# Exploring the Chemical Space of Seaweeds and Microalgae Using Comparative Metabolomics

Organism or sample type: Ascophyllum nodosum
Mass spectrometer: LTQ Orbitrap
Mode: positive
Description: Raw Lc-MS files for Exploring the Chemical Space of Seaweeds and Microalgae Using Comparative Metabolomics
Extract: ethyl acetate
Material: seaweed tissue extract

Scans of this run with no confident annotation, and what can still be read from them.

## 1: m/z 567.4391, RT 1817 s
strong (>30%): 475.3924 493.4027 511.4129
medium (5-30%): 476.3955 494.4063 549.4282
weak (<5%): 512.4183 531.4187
Precursor loses H2O to 549.4282. Candidate ion formulas, none certain: C30H64O7P+ (score 0.88, explains 68%); C35H60NaO4+ (score 0.11, explains 68%). The first would be C30H63O7P as [M+H]+. Under C30H64O7P+: main product ions: 549.4282 C30H62O6P+, 511.4129 C27H60O6P+, 493.4027 C27H58O5P+, 475.3924 C27H56O4P+.

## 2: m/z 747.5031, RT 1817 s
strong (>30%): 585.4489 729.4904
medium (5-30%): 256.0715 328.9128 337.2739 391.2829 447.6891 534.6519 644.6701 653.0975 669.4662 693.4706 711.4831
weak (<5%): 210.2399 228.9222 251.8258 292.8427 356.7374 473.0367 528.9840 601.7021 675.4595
Precursor loses 2 H2O to 711.4831, 3 H2O to 693.4706, C6H10O5 to 585.4489.

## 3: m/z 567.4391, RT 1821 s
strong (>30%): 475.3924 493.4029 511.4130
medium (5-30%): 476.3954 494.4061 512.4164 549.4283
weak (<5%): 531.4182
Precursor loses H2O to 549.4283. Candidate ion formulas, none certain: C35H60NaO4+ (score 0.12, explains 63%).

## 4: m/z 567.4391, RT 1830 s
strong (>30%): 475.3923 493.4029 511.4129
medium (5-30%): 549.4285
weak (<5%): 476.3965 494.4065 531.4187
Precursor loses H2O to 549.4285. Candidate ion formulas, none certain: C30H64O7P+ (score 0.87, explains 72%); C35H60NaO4+ (score 0.12, explains 75%). The first would be C30H63O7P as [M+H]+. Under C30H64O7P+: assigned ions: 549.4285 C30H62O6P+, 511.4129 C27H60O6P+, 493.4029 C27H58O5P+, 475.3923 C27H56O4P+.

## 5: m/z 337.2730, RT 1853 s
strong (>30%): 245.2260 [C18H29+] 263.2364 [C18H31O+]
medium (5-30%): 100.0900 115.0643 121.1012 [C9H13+] 124.9947 133.1010 [C10H13+] 135.1167 [C10H15+] 147.1167 [C11H15+] 149.1323 [C11H17+] 161.1320 [C12H17+] 163.1481 [C12H19+] 175.1477 [C13H19+] 184.9666 189.1644 [C14H21+] 207.1510 219.2116 [C16H27+] 256.0032 292.8517 301.2504 319.2614 323.2419
Ion C21H37O3+, likely [M+H]+ of C21H36O3; structure open. Estimated probability 0.83.

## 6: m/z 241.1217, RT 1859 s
strong (>30%): 223.1113 [C16H15O+]
medium (5-30%): 171.0799 [C12H11O+] 181.1007 [C14H13+] 195.1167 [C15H15+] 197.0952 [C14H13O+] 199.1113 [C14H15O+] 213.0904 [C14H13O2+]
weak (<5%): 94.1115 95.9918 147.9877 179.0365 185.0984 192.0201 198.9669 208.0836
Ion C16H17O2+, likely [M+H]+ of C16H16O2; structure open. Estimated probability 0.84.

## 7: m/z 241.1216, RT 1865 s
strong (>30%): 223.1112 [C16H15O+]
medium (5-30%): 171.0801 [C12H11O+] 181.1005 [C14H13+] 195.1164 [C15H15+] 197.0955 [C14H13O+] 199.1114 [C14H15O+] 213.0906 [C14H13O2+]
weak (<5%): 100.9194 115.9335 116.9405 134.9732 171.0938 228.8866
Ion C16H17O2+, likely [M+H]+ of C16H16O2; structure open. Estimated probability 0.85.

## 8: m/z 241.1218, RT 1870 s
strong (>30%): 213.0904 [C14H13O2+] 223.1112 [C16H15O+]
medium (5-30%): 171.0806 [C12H11O+] 181.1008 [C14H13+] 195.1167 [C15H15+] 197.0957 [C14H13O+] 199.1109 [C14H15O+] 213.1266 [C15H17O+] 226.0999
weak (<5%): 58.9834 64.8885 66.0417 78.0405 94.0315 139.0914 148.1398 163.1238 173.8855 198.9521
Ion C16H17O2+, likely [M+H]+ of C16H16O2; structure open. Estimated probability 0.83.

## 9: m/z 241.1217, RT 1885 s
strong (>30%): 223.1113 [C16H15O+]
medium (5-30%): 74.9469 115.8797 140.1435 161.1589 171.0805 [C12H11O+] 177.0776 181.1008 [C14H13+] 195.1165 [C15H15+] 198.9621 199.1117 [C14H15O+] 200.1362 213.0907 [C14H13O2+]
weak (<5%): 78.0609 90.9527
Ion C16H17O2+, likely [M+H]+ of C16H16O2; structure open. Estimated probability 0.83.

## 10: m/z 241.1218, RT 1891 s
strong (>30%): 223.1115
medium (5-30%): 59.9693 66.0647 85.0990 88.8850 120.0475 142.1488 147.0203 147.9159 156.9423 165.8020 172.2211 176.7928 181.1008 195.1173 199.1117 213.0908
Precursor loses H2O to 223.1115, C2H4 to 213.0908, C2H2O to 199.1117, C2H4O2 to 181.1008. Candidate ion formulas, none certain: C16H17O2+ (score 0.89, explains 46%). Under C16H17O2+: main product ions: 223.1115 C16H15O+, 213.0908 C14H13O2+, 199.1117 C14H15O+, 195.1173 C15H15+, 181.1008 C14H13+.

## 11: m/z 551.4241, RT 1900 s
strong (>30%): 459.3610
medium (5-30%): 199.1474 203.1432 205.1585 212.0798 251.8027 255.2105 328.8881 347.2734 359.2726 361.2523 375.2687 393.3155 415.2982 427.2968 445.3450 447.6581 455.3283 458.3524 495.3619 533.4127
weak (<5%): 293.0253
Candidate ion formulas, none certain: C32H59N2O3S+ (score 0.61, explains 72%); C40H55O+ (score 0.38, explains 56%). The first would be C32H58N2O3S as [M+H]+. Under C32H59N2O3S+: assigned ions: 533.4127 C32H57N2O2S+, 495.3619 C28H51N2O3S+, 459.3610 C25H51N2O3S+, 445.3450 C24H49N2O3S+, 415.2982 C22H43N2O3S+, 393.3155 C20H45N2O3S+, 375.2687 C19H39N2O3S+, 361.2523 C18H37N2O3S+, 359.2726 C19H39N2O2S+, 347.2734 C18H39N2O2S+, 255.2105 C19H27+, 205.1585 C14H21O+, 203.1432 C14H19O+, 199.1474 C15H19+.

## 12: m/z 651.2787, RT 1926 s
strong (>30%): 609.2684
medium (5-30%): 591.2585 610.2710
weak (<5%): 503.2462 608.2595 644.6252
Precursor loses C2H2O to 609.2684, C2H4O2 to 591.2585.

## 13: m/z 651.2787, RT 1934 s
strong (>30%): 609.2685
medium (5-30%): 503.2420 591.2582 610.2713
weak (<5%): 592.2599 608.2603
Precursor loses C2H2O to 609.2685, C2H4O2 to 591.2582.

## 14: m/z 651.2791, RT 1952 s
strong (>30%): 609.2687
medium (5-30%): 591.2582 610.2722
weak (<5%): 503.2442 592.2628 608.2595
Precursor loses C2H2O to 609.2687, C2H4O2 to 591.2582.

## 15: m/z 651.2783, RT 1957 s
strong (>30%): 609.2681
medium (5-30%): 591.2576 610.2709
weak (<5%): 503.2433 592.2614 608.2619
Precursor loses C2H2O to 609.2681, C2H4O2 to 591.2576.

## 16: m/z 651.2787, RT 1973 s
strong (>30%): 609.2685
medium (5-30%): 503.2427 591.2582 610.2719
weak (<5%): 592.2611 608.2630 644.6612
Precursor loses C2H2O to 609.2685, C2H4O2 to 591.2582.

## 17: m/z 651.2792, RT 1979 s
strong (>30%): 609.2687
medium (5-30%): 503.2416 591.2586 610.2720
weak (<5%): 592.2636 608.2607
Precursor loses C2H2O to 609.2687, C2H4O2 to 591.2586.

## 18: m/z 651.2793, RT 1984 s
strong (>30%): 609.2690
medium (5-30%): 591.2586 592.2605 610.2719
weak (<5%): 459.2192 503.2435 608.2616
Precursor loses C2H2O to 609.2690, C2H4O2 to 591.2586.

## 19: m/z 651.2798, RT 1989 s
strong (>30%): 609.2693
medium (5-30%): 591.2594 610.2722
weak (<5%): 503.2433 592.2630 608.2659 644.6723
Precursor loses C2H2O to 609.2693, C2H4O2 to 591.2594.

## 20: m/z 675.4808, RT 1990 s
strong (>30%): 363.2137 [C19H32NaO5+]
medium (5-30%): 364.2176 419.2398 [C22H36NaO6+] 644.6617 657.4693 [C38H66NaO7+]
weak (<5%): 198.9721 292.9688 420.2439 447.6868 589.4055
Ion C38H68NaO8+, likely [M+Na]+ of C38H68O8; structure open. Estimated probability 0.86.

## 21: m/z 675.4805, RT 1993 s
strong (>30%): 363.2137 [C19H32NaO5+]
medium (5-30%): 364.2170 419.2399 [C22H36NaO6+] 420.2440 589.4056
weak (<5%): 447.6974 644.6801 647.4821 657.4685 [C38H66NaO7+]
Ion C38H68NaO8+, likely [M+Na]+ of C38H68O8; structure open. Estimated probability 0.86.

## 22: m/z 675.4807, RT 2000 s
strong (>30%): 363.2140 [C19H32NaO5+]
medium (5-30%): 364.2171 419.2404 [C22H36NaO6+] 420.2437 589.4062 [C33H58NaO7+] 657.4693 [C38H66NaO7+]
Ion C38H68NaO8+, likely [M+Na]+ of C38H68O8; structure open. Estimated probability 0.87.
